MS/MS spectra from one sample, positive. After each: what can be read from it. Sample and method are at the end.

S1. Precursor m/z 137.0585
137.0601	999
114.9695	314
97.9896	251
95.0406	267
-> Best ion formula, uncertain: C8H9O2+. This scan alone may not settle the call. RT = 2.3 min

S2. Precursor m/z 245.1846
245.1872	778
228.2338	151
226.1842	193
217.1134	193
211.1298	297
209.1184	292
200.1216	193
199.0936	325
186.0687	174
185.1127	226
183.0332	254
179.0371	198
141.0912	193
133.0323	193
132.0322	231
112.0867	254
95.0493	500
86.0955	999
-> Best ion formula, uncertain: C12H25N2O3+. This scan alone may not settle the call. RT = 2.3 min

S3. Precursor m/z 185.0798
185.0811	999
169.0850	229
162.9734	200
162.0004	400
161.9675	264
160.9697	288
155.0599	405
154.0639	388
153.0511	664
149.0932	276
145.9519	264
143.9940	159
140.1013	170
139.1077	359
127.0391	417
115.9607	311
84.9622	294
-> The ion is C9H13O4+. This scan alone may not settle the call. Some main peaks are unassigned, so the spectrum may be mixed. RT = 2.3 min

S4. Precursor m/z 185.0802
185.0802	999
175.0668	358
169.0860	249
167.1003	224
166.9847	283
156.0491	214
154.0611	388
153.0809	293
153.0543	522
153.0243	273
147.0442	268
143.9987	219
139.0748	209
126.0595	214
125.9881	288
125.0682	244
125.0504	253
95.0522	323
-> Best ion formula, uncertain: C9H13O4+. This scan alone may not settle the call. Some main peaks are unassigned, so the spectrum may be mixed. RT = 2.3 min

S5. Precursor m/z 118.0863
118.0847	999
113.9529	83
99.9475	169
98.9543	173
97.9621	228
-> The ion is C5H12NO2+. RT = 2.4 min

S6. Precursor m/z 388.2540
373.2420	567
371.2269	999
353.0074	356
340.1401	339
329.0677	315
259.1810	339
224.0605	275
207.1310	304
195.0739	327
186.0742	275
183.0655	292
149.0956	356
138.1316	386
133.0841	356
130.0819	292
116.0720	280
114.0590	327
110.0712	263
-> Best ion formula, uncertain: C16H38NO9+. This scan alone may not settle the call. RT = 2.4 min

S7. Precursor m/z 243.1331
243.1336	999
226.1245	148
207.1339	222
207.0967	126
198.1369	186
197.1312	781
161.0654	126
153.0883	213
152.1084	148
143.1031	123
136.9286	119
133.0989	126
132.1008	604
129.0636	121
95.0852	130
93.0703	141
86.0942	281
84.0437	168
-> Best ion formula, uncertain: C11H19N2O4+. RT = 2.5 min

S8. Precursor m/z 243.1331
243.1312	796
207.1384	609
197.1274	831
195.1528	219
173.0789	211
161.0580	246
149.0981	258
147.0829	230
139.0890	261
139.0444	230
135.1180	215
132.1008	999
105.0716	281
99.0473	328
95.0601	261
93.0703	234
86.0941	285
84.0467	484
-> Ion C11H19N2O4+, likely [M+H]+ of C11H18N2O4; structure open. RT = 2.5 min

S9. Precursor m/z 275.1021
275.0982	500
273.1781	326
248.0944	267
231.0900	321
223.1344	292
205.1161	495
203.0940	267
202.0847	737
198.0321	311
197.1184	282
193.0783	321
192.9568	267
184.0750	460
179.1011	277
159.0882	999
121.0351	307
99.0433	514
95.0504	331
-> Tentative formulas, best first: C14H15N2O4+ (50% of fragment height). Top candidate: [M+H]+ of C14H14N2O4. Assuming C14H15N2O4+: fragments: 202.0847 C12H12NO2+, 184.0750 C12H10NO+, 99.0433 C5H7O2+, 95.0504 C6H7O+. RT = 2.5 min

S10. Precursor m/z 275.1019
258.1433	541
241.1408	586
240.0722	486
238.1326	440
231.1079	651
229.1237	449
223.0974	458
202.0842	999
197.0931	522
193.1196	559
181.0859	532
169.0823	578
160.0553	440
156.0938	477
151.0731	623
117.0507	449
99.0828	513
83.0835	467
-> Best ion formula, uncertain: C14H15N2O4+. This scan alone may not settle the call. Some main peaks are unassigned, so the spectrum may be mixed. RT = 2.6 min

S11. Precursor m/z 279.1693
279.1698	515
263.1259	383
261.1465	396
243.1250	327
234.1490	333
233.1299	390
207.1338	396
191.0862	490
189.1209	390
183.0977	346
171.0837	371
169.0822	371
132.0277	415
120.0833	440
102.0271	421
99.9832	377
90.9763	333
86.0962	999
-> Best ion formula, uncertain: C15H23N2O3+. This scan alone may not settle the call. Some main peaks are unassigned, so the spectrum may be mixed. RT = 2.6 min

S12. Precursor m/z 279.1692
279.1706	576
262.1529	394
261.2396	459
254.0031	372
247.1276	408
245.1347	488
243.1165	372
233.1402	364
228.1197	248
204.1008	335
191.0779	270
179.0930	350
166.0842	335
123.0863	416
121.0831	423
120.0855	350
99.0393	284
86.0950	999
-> Best ion formula, uncertain: C15H23N2O3+. This scan alone may not settle the call. Some main peaks are unassigned, so the spectrum may be mixed. RT = 2.6 min

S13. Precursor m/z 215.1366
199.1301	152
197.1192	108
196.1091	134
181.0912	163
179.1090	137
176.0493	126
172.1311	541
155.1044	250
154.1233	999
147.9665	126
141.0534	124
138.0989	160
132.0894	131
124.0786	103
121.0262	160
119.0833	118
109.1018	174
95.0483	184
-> Precursor loses HNCO to 172.1311. RT = 2.6 min

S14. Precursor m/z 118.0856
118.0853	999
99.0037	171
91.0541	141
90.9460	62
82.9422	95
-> Best ion formula, uncertain: C5H12NO2+. RT = 2.7 min

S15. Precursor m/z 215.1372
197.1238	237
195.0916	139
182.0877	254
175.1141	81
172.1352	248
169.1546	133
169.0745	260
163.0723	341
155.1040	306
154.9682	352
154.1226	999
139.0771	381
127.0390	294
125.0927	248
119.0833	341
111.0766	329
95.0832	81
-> The ion is C10H19N2O3+. This scan alone may not settle the call. RT = 2.7 min

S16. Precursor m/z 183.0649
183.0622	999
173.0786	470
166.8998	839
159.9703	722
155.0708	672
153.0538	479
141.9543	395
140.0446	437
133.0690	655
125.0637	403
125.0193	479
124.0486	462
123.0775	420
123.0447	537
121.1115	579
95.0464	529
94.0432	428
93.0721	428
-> Precursor loses CO to 155.0708, CH2O to 153.0538, C2H4O2 to 123.0447. RT = 2.8 min

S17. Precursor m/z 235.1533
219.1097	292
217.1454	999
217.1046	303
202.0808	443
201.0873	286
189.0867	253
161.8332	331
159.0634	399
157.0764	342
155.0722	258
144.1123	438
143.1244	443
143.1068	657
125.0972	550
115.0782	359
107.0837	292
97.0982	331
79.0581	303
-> Best ion formula, uncertain: C11H23O5+. Some main peaks are unassigned, so the spectrum may be mixed. RT = 2.8 min

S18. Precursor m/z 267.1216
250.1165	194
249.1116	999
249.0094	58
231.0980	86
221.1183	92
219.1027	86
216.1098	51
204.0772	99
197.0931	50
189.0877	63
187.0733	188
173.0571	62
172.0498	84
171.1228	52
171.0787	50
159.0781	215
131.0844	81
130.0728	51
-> The ion is C14H19O5+. This scan alone may not settle the call. RT = 2.8 min.
Assigned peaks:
- 249.1116 C14H17O4+ (loss of H2O)
- 221.1183 C13H17O3+ (loss of CH2O2)
- 219.1027 C13H15O3+ (loss of CH4O2)
- 171.0787 C12H11O+ (loss of C2H8O4)
- 131.0844 C10H11+

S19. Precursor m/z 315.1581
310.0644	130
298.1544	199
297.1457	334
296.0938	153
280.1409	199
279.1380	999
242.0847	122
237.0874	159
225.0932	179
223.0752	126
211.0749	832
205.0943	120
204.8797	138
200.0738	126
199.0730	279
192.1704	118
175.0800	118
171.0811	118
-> Ion C19H23O4+, likely [M+H]+ of C19H22O4; structure open. Some main peaks are unassigned, so the spectrum may be mixed. RT = 2.8 min

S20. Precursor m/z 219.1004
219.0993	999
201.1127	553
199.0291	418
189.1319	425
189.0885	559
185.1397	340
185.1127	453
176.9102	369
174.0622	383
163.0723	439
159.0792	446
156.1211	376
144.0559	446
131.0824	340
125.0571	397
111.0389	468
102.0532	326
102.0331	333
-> The ion is C13H15O3+. This scan alone may not settle the call. Some main peaks are unassigned, so the spectrum may be mixed. RT = 2.8 min

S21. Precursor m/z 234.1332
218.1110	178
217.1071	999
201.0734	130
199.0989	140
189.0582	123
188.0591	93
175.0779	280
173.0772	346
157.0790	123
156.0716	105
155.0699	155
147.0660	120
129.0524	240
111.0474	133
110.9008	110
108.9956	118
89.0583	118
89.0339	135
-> Best ion formula, uncertain: C10H20NO5+. Some main peaks are unassigned, so the spectrum may be mixed. RT = 2.8 min

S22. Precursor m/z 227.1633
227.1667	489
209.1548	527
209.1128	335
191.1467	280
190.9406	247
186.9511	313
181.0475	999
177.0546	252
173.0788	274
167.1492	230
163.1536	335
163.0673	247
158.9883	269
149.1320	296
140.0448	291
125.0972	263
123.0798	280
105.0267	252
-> The ion is C13H23O3+. This scan alone may not settle the call. Some main peaks are unassigned, so the spectrum may be mixed. RT = 2.9 min

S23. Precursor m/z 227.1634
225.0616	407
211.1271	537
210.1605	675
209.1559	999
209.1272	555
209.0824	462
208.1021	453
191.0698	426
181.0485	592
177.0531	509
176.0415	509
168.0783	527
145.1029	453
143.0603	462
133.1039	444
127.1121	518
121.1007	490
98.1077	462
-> The ion is C13H23O3+. This scan alone may not settle the call. Some main peaks are unassigned, so the spectrum may be mixed. RT = 2.9 min

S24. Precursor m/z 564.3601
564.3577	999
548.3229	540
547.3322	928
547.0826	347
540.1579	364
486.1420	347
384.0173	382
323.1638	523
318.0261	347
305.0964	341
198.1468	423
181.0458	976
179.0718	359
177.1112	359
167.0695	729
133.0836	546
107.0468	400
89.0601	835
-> Best ion formula, uncertain: C24H54NO13+. Some main peaks are unassigned, so the spectrum may be mixed. RT = 2.9 min

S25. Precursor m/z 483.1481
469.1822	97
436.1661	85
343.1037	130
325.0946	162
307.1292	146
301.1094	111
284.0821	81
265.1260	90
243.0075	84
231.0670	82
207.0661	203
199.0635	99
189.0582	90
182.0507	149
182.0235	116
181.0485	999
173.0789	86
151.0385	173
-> Best ion formula, uncertain: C22H27O12+. Another ion of the same compound would help confirm this. RT = 2.9 min.
Assigned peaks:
- 343.1037 C15H19O9+
- 301.1094 C17H17O5+
- 265.1260 C11H21O7+
- 231.0670 C13H11O4+
- 207.0661 C11H11O4+
- 181.0485 C9H9O4+
- 151.0385 C8H7O3+

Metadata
Organism or sample type: Homo sapiens
Instrument: maXis
Sample: clinical group: healthy; material: skin swab, Foot; time: week 8; treatment: personal products resumed; method: C18 positive ESI, maXis Q-TOF
Dataset: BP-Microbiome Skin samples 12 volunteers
